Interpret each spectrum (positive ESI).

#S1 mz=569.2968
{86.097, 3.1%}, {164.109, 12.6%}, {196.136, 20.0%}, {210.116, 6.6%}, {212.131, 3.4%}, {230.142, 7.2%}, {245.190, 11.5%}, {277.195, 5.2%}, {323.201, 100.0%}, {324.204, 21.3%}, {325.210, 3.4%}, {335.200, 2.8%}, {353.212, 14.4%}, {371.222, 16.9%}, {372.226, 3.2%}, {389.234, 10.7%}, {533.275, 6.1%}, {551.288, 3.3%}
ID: Precursor loses C6H12O6 to 389.234, C12H20O10 to 245.190. RT = 141 s

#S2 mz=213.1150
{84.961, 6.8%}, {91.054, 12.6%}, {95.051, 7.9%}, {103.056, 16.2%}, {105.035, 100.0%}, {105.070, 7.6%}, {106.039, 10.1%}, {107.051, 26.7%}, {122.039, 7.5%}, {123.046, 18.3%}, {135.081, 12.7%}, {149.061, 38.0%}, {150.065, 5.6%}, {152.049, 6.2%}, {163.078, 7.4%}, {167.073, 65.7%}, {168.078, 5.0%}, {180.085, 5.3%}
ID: C11H17O4+; most likely C11H16O4 as [M+H]+. No structure assigned. A better scan would help confirm this. RT = 147 s.
Annotated peaks: 91.054 C7H7+; 95.051 C6H7O+; 103.056 C8H7+; 105.035 C7H5O+; 105.070 C8H9+; 107.051 C7H7O+; 123.046 C7H7O2+ (C4H10O2 lost); 135.081 C9H11O+ (C2H6O3 lost); 149.061 C9H9O2+ (C2H8O2 lost)
Candidates for C11H16O4 [M+H]+, with the chance of each: 4-(3-hydroxypropyl)-2,6-dimethoxyphenol, COc1cc(CCCO)cc(OC)c1O, p=0.10; 2-[2-hydroxyethoxy(phenyl)methoxy]ethanol, OCCOC(OCCO)c1ccccc1, p=0.03; none of these, p=0.87

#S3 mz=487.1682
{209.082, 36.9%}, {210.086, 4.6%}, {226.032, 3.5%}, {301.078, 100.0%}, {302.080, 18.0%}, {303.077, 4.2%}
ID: Formula candidates: C19H27N4O11+ (score 0.14, explains 97%). RT = 159 s

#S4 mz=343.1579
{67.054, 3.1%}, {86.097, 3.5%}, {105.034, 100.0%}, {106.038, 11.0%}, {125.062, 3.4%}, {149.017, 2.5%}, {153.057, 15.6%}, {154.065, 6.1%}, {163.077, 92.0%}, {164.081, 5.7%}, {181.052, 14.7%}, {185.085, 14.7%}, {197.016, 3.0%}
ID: Tentatively Di(propylene glycol) dibenzoate, CC(COCC(C)OC(=O)c1ccccc1)OC(=O)c1ccccc1 (C20H22O5, [M+H]+). RT = 140 s.
Annotated peaks: 105.034 C7H5O+; 153.057 C8H9O3+; 163.077 C10H11O2+; 181.052 C9H9O4+
Candidates for C20H22O5 [M+H]+, with the chance of each: Di(propylene glycol) dibenzoate, CC(COCC(C)OC(=O)c1ccccc1)OC(=O)c1ccccc1, p=0.59; 2-(2-benzoyloxypropoxy)propyl benzoate, CC(COC(=O)c1ccccc1)OCC(C)OC(=O)c1ccccc1, p=0.11; 3-(3-benzoyloxypropoxy)propyl benzoate, O=C(OCCCOCCCOC(=O)c1ccccc1)c1ccccc1, p=0.10; 2-(1-benzoyloxypropan-2-yloxy)propyl benzoate, CC(COC(=O)c1ccccc1)OC(C)COC(=O)c1ccccc1, p=0.09; none of these, p=0.11

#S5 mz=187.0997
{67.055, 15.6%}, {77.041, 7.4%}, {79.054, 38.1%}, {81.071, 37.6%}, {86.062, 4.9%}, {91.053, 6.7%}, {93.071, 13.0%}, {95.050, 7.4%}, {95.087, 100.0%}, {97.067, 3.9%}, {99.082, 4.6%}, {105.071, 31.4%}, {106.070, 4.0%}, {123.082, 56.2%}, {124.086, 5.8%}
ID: Precursor loses CH2O2 + H2O to 123.082. By mass alone: 123.082 C8H11O+, 95.087 C7H11+, 93.071 C7H9+, 81.071 C6H9+, 67.055 C5H7+. RT = 159 s

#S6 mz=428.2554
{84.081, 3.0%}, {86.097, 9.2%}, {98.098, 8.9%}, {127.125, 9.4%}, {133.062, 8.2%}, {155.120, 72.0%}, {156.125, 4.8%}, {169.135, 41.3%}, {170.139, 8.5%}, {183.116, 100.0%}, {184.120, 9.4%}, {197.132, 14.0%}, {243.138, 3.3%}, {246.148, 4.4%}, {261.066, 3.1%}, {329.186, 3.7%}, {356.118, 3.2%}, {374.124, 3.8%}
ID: C19H34N5O6+; most likely C19H33N5O6 as [M+H]+. No structure assigned. A better scan would help confirm this. RT = 145 s.
Annotated peaks: 86.097 C5H12N+; 98.098 C6H12N+; 127.125 C7H15N2+; 133.062 C4H9N2O3+; 169.135 C9H17N2O+; 183.116 C14H15+; 197.132 C15H17+

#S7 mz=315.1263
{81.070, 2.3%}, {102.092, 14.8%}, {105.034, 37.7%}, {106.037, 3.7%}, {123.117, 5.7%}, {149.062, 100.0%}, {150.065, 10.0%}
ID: Best ion formula, uncertain: C18H19O5+. Much of the strong signal is not assigned to this ion. RT = 138 s

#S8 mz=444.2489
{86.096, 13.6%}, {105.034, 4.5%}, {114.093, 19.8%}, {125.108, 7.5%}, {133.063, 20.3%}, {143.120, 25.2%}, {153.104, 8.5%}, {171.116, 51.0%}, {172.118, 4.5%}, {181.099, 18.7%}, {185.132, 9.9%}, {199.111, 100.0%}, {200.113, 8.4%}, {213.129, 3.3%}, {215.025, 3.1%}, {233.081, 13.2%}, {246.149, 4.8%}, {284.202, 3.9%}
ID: C19H34N5O7+; most likely C19H33N5O7 as [M+H]+. No structure assigned. RT = 130 s.
Annotated peaks: 86.096 C5H12N+; 105.034 C7H5O+; 114.093 C6H12NO+; 125.108 C7H13N2+; 133.063 C4H9N2O3+; 143.120 C7H15N2O+; 153.104 C8H13N2O+; 171.116 C13H15+; 181.099 C9H13N2O2+; 185.132 C14H17+; 199.111 C14H15O+; 246.149 C15H20NO2+

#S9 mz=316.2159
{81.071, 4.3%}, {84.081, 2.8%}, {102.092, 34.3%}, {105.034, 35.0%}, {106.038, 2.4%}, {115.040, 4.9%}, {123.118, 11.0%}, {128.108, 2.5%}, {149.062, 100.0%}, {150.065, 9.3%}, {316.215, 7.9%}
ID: C16H30NO5+; most likely C16H29NO5 as [M+H]+. No structure assigned. A better scan would help confirm this. RT = 140 s.
Annotated peaks: 81.071 C6H9+; 102.092 C5H12NO+; 105.034 C7H5O+; 115.040 C5H7O3+; 123.118 C9H15+; 149.062 C9H9O2+; 316.215 C16H30NO5+ (precursor)

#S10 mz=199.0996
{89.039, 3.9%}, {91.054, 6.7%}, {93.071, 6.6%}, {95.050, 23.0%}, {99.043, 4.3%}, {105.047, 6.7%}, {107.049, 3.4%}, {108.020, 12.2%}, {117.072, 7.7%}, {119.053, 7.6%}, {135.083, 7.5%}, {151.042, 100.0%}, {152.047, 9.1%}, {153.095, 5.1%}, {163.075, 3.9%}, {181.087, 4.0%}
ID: C10H15O4+; most likely C10H14O4 as [M+H]+. No structure assigned. Much of the strong signal is not assigned to this ion. RT = 136 s

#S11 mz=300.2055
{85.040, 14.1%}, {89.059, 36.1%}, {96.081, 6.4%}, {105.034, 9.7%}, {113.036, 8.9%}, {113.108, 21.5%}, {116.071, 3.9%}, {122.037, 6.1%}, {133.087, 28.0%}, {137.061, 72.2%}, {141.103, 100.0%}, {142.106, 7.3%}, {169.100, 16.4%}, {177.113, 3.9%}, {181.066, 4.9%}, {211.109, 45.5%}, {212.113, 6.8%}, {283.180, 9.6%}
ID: The ion is C12H30NO7+. A better scan would help confirm this. Much of the strong signal is not assigned to this ion. RT = 128 s

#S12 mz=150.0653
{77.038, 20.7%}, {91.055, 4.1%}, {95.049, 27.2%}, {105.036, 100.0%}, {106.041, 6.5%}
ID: C7H8N3O+; most likely C7H7N3O as [M+H]+. No structure assigned. Much of the strong signal is not assigned to this ion. RT = 145 s

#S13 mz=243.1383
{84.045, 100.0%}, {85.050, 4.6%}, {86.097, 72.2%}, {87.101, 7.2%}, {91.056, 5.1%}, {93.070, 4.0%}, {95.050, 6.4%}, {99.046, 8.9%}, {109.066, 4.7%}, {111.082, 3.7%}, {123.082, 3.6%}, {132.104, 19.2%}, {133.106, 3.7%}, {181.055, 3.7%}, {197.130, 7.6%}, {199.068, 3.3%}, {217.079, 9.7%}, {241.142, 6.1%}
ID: By mass alone: 132.104 C6H14NO2+, 86.097 C5H12N+. Possible markers: 86.097 (leucine or isoleucine immonium). RT = 158 s

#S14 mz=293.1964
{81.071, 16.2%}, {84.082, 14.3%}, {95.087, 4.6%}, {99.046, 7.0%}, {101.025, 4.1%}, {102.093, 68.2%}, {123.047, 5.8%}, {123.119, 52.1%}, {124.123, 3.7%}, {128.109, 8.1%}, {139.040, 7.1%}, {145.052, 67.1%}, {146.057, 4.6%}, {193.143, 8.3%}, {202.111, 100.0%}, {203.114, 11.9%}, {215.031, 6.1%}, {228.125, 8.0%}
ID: By mass alone: 128.109 C7H14NO+, 123.119 C9H15+, 84.082 C5H10N+, 81.071 C6H9+. RT = 160 s

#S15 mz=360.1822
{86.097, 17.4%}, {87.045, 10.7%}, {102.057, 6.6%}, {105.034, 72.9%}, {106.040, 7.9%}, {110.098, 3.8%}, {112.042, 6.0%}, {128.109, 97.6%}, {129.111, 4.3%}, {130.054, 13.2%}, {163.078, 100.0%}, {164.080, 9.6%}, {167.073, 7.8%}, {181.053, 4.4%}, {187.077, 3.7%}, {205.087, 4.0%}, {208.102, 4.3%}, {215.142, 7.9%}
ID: Best ion formula, uncertain: C20H26NO5+. A better scan would help confirm this. RT = 149 s.
Annotated peaks: 86.097 C5H12N+; 87.045 C4H7O2+; 102.057 C4H8NO2+; 105.034 C7H5O+; 128.109 C7H14NO+; 215.142 C15H19O+
Candidates for C20H22O5 [M+NH4]+, with the chance of each: Di(propylene glycol) dibenzoate, CC(COCC(C)OC(=O)c1ccccc1)OC(=O)c1ccccc1, p=0.09; 2-(2-benzoyloxypropoxy)propyl benzoate, CC(COC(=O)c1ccccc1)OCC(C)OC(=O)c1ccccc1, p=0.03; 3-(2-benzoyloxypropoxy)propyl benzoate, CC(COCCCOC(=O)c1ccccc1)OC(=O)c1ccccc1, p=0.03; none of these, p=0.85

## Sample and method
Species: Homo sapiens
Mass spectrometer: maXis
Preparation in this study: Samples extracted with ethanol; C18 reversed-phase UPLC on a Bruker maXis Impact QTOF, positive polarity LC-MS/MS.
Method: C18 RP-UPLC maXis Impact positive mode
Material: feces
Clinical group: healthy late preterm infant
MassIVE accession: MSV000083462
